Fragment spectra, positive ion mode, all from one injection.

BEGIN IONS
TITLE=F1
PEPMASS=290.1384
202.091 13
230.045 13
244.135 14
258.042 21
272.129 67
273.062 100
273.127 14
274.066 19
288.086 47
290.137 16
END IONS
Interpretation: Neutral losses: H2O to 272.129. Likely formula C16H19NO4 ([M+H]+, ion C16H20NO4+). Some main peaks are unassigned, so the spectrum may be mixed. RT 3.6 min.

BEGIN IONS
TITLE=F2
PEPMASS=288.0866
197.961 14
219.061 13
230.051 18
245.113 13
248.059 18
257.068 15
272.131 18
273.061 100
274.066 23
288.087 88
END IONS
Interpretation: Ion formula C15H14NO5+; adduct and structure open. This scan alone may not settle the call. RT 3.7 min.

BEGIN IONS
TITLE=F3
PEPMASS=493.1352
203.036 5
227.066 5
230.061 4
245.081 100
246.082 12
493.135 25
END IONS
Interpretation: Best ion formula, uncertain: C23H25O12+. This scan alone may not settle the call. RT 3.7 min.

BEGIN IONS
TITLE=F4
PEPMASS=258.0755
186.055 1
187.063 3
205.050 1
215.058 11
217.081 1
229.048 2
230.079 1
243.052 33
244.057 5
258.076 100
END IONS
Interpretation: Likely formula C14H11NO4 ([M+H]+, ion C14H12NO4+). RT 3.7 min.

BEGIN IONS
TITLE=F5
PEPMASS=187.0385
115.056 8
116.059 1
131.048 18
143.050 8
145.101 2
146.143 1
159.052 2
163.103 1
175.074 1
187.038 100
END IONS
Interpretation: Tentatively Psoralen, O=c1ccc2cc3ccoc3cc2o1 or a related isomer (C11H6O3, [M+H]+). This scan alone may not settle the call. RT 3.7 min.
Chance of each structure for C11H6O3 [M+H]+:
- Psoralen, O=c1ccc2cc3ccoc3cc2o1 0.35
- angelicin, O=c1ccc2ccc3occc3c2o1 0.09
- furo[2,3-h]isochromen-6-one, O=c1cc2ccocc-2c2ccoc12 0.07
- furo[2,3-g]chromen-6-one, O=c1ccc2cc3occc3cc2o1 0.07
- Bakuchicin, O=c1ccc2c(ccc3ccoc32)o1 0.05
- something else 0.37

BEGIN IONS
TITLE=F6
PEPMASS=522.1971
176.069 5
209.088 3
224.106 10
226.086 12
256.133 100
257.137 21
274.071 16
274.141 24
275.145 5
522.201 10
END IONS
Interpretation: Main product ions: 274.141 C16H20NO3+, 274.071 C14H12NO5+, 256.133 C16H18NO2+, 226.086 C14H12NO2+, 224.106 C15H14NO+, 176.069 C10H10NO2+. Best ion formula, uncertain: C25H32NO11+. RT 3.7 min.

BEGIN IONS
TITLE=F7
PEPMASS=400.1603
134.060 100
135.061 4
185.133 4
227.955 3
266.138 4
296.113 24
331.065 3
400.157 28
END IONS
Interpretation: Best ion formula, uncertain: C18H26NO9+. RT 3.7 min.
Chance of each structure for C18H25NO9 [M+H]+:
- CNc1ccccc1C(=O)OCC1OC(OC(C)(C)C(=O)O)C(O)C(O)C1O (in silico) 0.11
- something else 0.89

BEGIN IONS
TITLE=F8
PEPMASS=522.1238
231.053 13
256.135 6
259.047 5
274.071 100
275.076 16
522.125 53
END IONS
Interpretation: Candidate ion formulas, none certain: C15H30N3O13P2+ (score 0.14, explains 97%). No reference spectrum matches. RT 3.8 min.

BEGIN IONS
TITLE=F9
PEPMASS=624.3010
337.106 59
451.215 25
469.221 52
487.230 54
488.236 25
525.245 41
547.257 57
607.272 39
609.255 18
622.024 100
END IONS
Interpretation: Neutral losses: NH3 to 607.272. Peaks explained: 607.272 C31H43O12+, 547.257 C29H39O10+, 525.245 C30H37O8+, 487.230 C27H35O8+, 451.215 C20H35O11+, 337.106 C20H17O5+. Best ion formula, uncertain: C31H46NO12+. RT 3.8 min.

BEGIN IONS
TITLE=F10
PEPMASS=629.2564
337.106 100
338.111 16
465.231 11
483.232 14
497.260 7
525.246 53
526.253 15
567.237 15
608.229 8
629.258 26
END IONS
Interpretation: Best ion formula, uncertain: C31H42NaO12+. This scan alone may not settle the call. RT 3.8 min.

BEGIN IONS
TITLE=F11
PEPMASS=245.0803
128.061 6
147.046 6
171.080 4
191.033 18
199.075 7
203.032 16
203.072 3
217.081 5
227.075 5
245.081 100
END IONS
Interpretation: Neutral losses: C3H6 to 203.032, CH2O2 to 199.075, C2H2O3 to 171.080. Fragment formulas: 203.032 C11H7O4+, 199.075 C13H11O2+, 191.033 C10H7O4+, 171.080 C12H11O+. Likely formula C14H12O4 ([M+H]+, ion C14H13O4+). Likely class: Coumarins and derivatives. RT 3.8 min.

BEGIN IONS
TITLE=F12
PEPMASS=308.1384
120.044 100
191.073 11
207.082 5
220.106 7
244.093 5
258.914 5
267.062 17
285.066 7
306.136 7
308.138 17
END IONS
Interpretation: Likely formula C18H17N3O2 ([M+H]+, ion C18H18N3O2+). This scan alone may not settle the call. RT 3.8 min.

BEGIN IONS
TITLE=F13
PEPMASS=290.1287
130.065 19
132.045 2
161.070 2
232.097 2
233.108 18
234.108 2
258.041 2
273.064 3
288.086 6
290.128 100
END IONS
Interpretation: Likely formula C18H15N3O ([M+H]+, ion C18H16N3O+). RT 3.8 min.

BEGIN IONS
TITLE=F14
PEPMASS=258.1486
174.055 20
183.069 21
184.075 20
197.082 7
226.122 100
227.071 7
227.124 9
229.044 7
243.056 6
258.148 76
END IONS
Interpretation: Neutral losses: CH4O to 226.122. Fragment formulas: 226.122 C15H16NO+, 184.075 C12H10NO+, 174.055 C10H8NO2+. Likely formula C16H19NO2 ([M+H]+, ion C16H20NO2+). RT 3.8 min.

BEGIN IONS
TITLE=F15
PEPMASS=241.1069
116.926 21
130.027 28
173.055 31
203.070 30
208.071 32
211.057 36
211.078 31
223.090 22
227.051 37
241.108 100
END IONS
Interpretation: Ion formula C12H17O5+; adduct and structure open. This scan alone may not settle the call. Some main peaks are unassigned, so the spectrum may be mixed. RT 3.8 min.

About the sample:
Sample origin: Citrus sinensis
Mass spectrometer: maXis 4G
Preparation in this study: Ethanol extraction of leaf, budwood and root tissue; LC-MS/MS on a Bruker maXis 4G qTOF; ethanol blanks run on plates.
Run details: genotype: rootstock Swingle; health: Sick; extract: ethanol; material: Roots; setting: orchard grove; disease rating: 5; strain: Valencia scion
Dataset: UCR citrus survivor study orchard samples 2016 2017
